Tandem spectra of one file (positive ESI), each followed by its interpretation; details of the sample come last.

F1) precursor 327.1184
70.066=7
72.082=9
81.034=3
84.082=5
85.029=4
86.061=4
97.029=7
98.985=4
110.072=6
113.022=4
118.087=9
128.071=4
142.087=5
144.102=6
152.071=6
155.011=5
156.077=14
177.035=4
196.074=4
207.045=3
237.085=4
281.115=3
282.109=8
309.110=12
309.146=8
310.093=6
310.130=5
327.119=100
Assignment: Tentative composition C14H19N2O7+. Another ion of the same compound would help confirm this. RT 104 s.
Assigned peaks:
m/z 70.066 C4H8N+
m/z 72.082 C4H10N+
m/z 81.034 C5H5O+
m/z 84.082 C5H10N+
m/z 85.029 C4H5O2+
m/z 86.061 C4H8NO+
m/z 97.029 C5H5O2+
m/z 118.087 C5H12NO2+
m/z 128.071 C6H10NO2+
m/z 142.087 C7H12NO2+
m/z 144.102 C7H14NO2+
m/z 152.071 C8H10NO2+
m/z 196.074 C10H12O4+•
m/z 281.115 C13H17N2O5+ loss of CH2O2
m/z 309.110 C14H17N2O6+ loss of H2O
m/z 310.093 C14H16NO7+ loss of NH3
m/z 327.119 precursor

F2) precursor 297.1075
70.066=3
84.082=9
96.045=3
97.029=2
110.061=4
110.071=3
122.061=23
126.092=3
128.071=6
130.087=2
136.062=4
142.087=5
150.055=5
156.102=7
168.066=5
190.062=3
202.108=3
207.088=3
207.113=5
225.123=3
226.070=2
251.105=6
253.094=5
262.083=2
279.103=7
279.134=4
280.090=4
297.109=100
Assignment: C13H17N2O6+; most likely C13H16N2O6 as [M+H]+. No structure assigned. RT 104 s.
Assigned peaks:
m/z 70.066 C4H8N+
m/z 84.082 C5H10N+
m/z 96.045 C5H6NO+
m/z 97.029 C5H5O2+
m/z 110.061 C6H8NO+
m/z 122.061 C7H8NO+
m/z 126.092 C7H12NO+
m/z 128.071 C6H10NO2+
m/z 130.087 C6H12NO2+
m/z 142.087 C7H12NO2+
m/z 150.055 C8H8NO2+
m/z 156.102 C8H14NO2+
m/z 168.066 C8H10NO3+
m/z 207.113 C11H15N2O2+ loss of C2H2O4
m/z 297.109 precursor

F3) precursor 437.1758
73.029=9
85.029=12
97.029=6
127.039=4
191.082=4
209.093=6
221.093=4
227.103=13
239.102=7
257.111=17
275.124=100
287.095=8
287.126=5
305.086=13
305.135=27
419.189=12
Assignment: Tentative composition C17H29N2O11+. RT 104 s.
Assigned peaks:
m/z 73.029 C3H5O2+
m/z 85.029 C4H5O2+
m/z 97.029 C5H5O2+
m/z 127.039 C6H7O3+
m/z 191.082 C10H11N2O2+
m/z 209.093 C10H13N2O3+
m/z 221.093 C11H13N2O3+
m/z 227.103 C10H15N2O4+
m/z 275.124 C11H19N2O6+
m/z 305.135 C12H21N2O7+

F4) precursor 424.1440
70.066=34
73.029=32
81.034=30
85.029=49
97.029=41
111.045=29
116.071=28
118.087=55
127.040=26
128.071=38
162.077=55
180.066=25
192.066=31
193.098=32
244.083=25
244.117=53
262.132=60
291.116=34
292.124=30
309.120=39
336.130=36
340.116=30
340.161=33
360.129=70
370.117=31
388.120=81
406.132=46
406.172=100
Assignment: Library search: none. No confident formula. Precursor loses C6H12O6 to 244.083. Small ions: 162.077 C6H12NO4+, 128.071 C6H10NO2+, 127.040 C6H7O3+, 118.087 C5H12NO2+, 116.071 C5H10NO2+, 111.045 C6H7O2+, 85.029 C4H5O2+, 81.034 C5H5O+, 73.029 C3H5O2+, 70.066 C4H8N+. RT 104 s.

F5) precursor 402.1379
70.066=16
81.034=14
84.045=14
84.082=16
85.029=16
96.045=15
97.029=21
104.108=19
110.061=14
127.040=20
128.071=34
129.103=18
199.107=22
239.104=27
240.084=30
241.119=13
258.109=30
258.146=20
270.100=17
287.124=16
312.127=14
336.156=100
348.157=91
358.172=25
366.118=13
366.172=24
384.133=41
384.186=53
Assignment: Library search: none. No confident formula. Precursor loses 2 H2O to 366.118. Small ions: 129.103 C6H13N2O+, 128.071 C6H10NO2+, 127.040 C6H7O3+, 110.061 C6H8NO+, 104.108 C5H14NO+, 97.029 C5H5O2+, 96.045 C5H6NO+, 85.029 C4H5O2+, 84.082 C5H10N+, 84.045 C4H6NO+, 81.034 C5H5O+, 70.066 C4H8N+. RT 104 s.

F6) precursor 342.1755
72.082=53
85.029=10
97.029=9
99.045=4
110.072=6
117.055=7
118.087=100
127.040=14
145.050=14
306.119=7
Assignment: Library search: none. Ranked ion formulas (unconfirmed): C13H28NO9+, score 0.86. Assuming C13H28NO9+: assigned ions: 145.050 C6H9O4+, 127.040 C6H7O3+, 117.055 C5H9O3+, 99.045 C5H7O2+, 97.029 C5H5O2+, 85.029 C4H5O2+. RT 104 s.

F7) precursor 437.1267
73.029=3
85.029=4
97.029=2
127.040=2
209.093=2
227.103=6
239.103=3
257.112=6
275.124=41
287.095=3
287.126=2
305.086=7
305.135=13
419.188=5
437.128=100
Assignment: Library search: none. No confident formula. Precursor loses C5H8O4 to 305.086. Small ions: 97.029 C5H5O2+, 85.029 C4H5O2+, 73.029 C3H5O2+. RT 104 s.

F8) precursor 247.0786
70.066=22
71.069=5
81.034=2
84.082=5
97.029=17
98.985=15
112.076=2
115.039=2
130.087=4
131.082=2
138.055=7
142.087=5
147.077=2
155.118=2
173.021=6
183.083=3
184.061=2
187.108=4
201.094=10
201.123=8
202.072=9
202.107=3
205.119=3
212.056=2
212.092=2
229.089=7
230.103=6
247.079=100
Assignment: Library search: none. No confident formula. Small ions: 138.055 C7H8NO2+, 97.029 C5H5O2+, 81.034 C5H5O+. RT 105 s.

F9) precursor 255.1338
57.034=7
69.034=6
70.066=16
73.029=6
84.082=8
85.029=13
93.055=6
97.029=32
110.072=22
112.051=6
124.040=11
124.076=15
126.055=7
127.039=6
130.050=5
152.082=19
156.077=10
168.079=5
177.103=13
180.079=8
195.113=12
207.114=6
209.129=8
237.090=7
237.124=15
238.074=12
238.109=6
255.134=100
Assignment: C12H19N2O4+; most likely C12H18N2O4 as [M+H]+. No structure assigned. RT 105 s.
Assigned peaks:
m/z 57.034 C3H5O+
m/z 69.034 C4H5O+
m/z 70.066 C4H8N+
m/z 73.029 C3H5O2+
m/z 84.082 C5H10N+
m/z 85.029 C4H5O2+
m/z 93.055 C3H9O3+
m/z 97.029 C5H5O2+
m/z 124.040 C6H6NO2+
m/z 124.076 C7H10NO+
m/z 126.055 C6H8NO2+
m/z 127.039 C6H7O3+
m/z 130.050 C5H8NO3+
m/z 168.079 C9H12O3+•
m/z 177.103 C10H13N2O+ loss of C2H6O3
m/z 180.079 C10H12O3+•
m/z 195.113 C10H15N2O2+ loss of C2H4O2
m/z 207.114 C11H15N2O2+ loss of CH4O2
m/z 209.129 C11H17N2O2+ loss of CH2O2
m/z 237.124 C12H17N2O3+ loss of H2O
m/z 238.109 C12H16NO4+ loss of NH3
m/z 255.134 precursor

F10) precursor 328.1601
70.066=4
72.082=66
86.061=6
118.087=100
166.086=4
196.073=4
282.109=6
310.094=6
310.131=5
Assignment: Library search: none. Ranked ion formulas (unconfirmed): C12H26NO9+, score 0.77. Small ions: 118.087 C5H12NO2+, 86.061 C4H8NO+, 72.082 C4H10N+. RT 105 s.

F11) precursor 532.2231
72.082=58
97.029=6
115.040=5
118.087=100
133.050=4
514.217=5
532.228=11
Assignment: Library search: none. Ranked ion formulas (unconfirmed): C20H38NO15+, score 0.87. Assuming C20H38NO15+: fragments: 133.050 C5H9O4+, 118.087 C5H12NO2+, 115.040 C5H7O3+, 97.029 C5H5O2+, 72.082 C4H10N+. RT 105 s.

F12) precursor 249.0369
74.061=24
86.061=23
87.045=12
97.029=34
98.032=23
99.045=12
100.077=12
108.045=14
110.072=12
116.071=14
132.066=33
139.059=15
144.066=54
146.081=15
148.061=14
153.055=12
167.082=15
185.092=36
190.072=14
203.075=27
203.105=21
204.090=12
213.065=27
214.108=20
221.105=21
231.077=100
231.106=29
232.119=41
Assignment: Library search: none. No confident formula. Small ions: 153.055 C8H9O3+, 132.066 C5H10NO3+, 116.071 C5H10NO2+, 110.072 C5H8N3+, 99.045 C5H7O2+, 97.029 C5H5O2+, 87.045 C4H7O2+. RT 105 s.

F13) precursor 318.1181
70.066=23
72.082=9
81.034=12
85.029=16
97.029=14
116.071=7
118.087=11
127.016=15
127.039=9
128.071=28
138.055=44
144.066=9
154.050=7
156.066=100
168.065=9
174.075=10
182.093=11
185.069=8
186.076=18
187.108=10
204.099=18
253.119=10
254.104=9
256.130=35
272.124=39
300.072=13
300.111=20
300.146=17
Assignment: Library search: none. No confident formula. Precursor loses C5H8O4 to 186.076, C6H10O5 to 156.066, C6H12O6 to 138.055. Small ions: 156.066 C7H10NO3+, 154.050 C7H8NO3+, 144.066 C6H10NO3+, 138.055 C7H8NO2+, 128.071 C6H10NO2+, 127.039 C6H7O3+, 118.087 C5H12NO2+, 116.071 C5H10NO2+, 97.029 C5H5O2+, 85.029 C4H5O2+, 81.034 C5H5O+, 72.082 C4H10N+, 70.066 C4H8N+. RT 105 s.

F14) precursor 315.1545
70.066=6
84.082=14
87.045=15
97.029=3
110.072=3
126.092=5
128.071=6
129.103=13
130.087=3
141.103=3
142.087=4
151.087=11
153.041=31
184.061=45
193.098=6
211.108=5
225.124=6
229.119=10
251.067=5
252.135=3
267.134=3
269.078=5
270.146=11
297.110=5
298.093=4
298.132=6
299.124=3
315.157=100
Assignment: Tentative composition C14H23N2O6+. Another ion of the same compound would help confirm this. RT 105 s.
Assigned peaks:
m/z 70.066 C4H8N+
m/z 84.082 C5H10N+
m/z 87.045 C4H7O2+
m/z 97.029 C5H5O2+
m/z 126.092 C7H12NO+
m/z 128.071 C6H10NO2+
m/z 129.103 C6H13N2O+
m/z 130.087 C6H12NO2+
m/z 141.103 C7H13N2O+
m/z 142.087 C7H12NO2+
m/z 151.087 C8H11N2O+
m/z 184.061 C8H10NO4+
m/z 193.098 C10H13N2O2+
m/z 211.108 C10H15N2O3+
m/z 225.124 C11H17N2O3+ loss of C3H6O3
m/z 229.119 C10H17N2O4+ loss of C4H6O2
m/z 267.134 C13H19N2O4+ loss of CH4O2
m/z 299.124 C13H19N2O6+ loss of CH4
m/z 315.157 precursor

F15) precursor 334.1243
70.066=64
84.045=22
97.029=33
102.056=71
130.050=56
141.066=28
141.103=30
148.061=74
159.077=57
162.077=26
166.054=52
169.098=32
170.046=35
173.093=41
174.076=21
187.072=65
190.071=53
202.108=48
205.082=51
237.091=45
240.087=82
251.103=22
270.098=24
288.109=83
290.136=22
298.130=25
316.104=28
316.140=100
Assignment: C12H20N3O8+; most likely C12H19N3O8 as [M+H]+. No structure assigned. RT 105 s.
Assigned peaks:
m/z 70.066 C4H8N+
m/z 84.045 C4H6NO+
m/z 97.029 C5H5O2+
m/z 102.056 C4H8NO2+
m/z 130.050 C5H8NO3+
m/z 141.066 C6H9N2O2+
m/z 141.103 C7H13N2O+
m/z 148.061 C5H10NO4+
m/z 159.077 C6H11N2O3+
m/z 162.077 C6H12NO4+
m/z 166.054 C11H6N2+•
m/z 169.098 C8H13N2O2+
m/z 170.046 C7H8NO4+
m/z 173.093 C7H13N2O3+
m/z 174.076 C7H12NO4+
m/z 187.072 C7H11N2O4+
m/z 190.071 C7H12NO5+
m/z 202.108 C9H16NO4+
m/z 205.082 C7H13N2O5+
m/z 240.087 C11H14NO5+ loss of CH6N2O3
m/z 290.136 C11H20N3O6+ loss of CO2

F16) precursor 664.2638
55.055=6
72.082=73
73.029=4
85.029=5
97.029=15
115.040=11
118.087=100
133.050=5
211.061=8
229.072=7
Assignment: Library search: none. No confident formula. Small ions: 133.050 C5H9O4+, 118.087 C5H12NO2+, 115.040 C5H7O3+, 97.029 C5H5O2+, 72.082 C4H10N+. RT 105 s.

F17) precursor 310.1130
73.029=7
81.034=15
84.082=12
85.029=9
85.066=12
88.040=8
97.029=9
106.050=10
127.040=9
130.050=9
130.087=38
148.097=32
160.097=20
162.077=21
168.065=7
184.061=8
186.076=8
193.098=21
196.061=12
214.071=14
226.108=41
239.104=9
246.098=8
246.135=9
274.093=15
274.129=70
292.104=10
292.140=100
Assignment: C11H20NO9+; most likely C11H19NO9 as [M+H]+. No structure assigned. RT 105 s.

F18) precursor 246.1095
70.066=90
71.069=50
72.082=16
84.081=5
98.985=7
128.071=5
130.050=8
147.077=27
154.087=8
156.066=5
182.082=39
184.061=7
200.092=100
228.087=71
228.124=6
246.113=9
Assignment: Tentative composition C12H17NNaO3+. Another ion of the same compound would help confirm this. RT 105 s.

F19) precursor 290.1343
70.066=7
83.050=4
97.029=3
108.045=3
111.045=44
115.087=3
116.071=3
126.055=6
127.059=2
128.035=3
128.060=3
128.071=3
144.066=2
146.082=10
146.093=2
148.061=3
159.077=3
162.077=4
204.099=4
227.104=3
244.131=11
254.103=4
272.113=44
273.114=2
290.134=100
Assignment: Tentative composition C11H20N3O6+. RT 105 s.
Assigned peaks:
m/z 70.066 C4H8N+
m/z 83.050 C5H7O+
m/z 97.029 C5H5O2+
m/z 108.045 C6H6NO+
m/z 111.045 C6H7O2+
m/z 115.087 C5H11N2O+
m/z 116.071 C5H10NO2+
m/z 126.055 C6H8NO2+
m/z 128.035 C5H6NO3+
m/z 128.071 C6H10NO2+
m/z 144.066 C6H10NO3+
m/z 146.082 C6H12NO3+
m/z 146.093 C5H12N3O2+
m/z 148.061 C5H10NO4+
m/z 159.077 C6H11N2O3+
m/z 162.077 C6H12NO4+
m/z 204.099 C7H14N3O4+ loss of C4H6O2
m/z 227.104 C10H15N2O4+ loss of CH5NO2
m/z 244.131 C10H18N3O4+ loss of CH2O2
m/z 290.134 precursor

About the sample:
Source given for the study: cereal vinegar sediment (food)
Acquired on: Q Exactive HF-X
Sample metadata: extract: 80% methanol; material: cereal vinegar sediment; method: positive mode, HSS T3, Q Exactive HF-X
Dataset: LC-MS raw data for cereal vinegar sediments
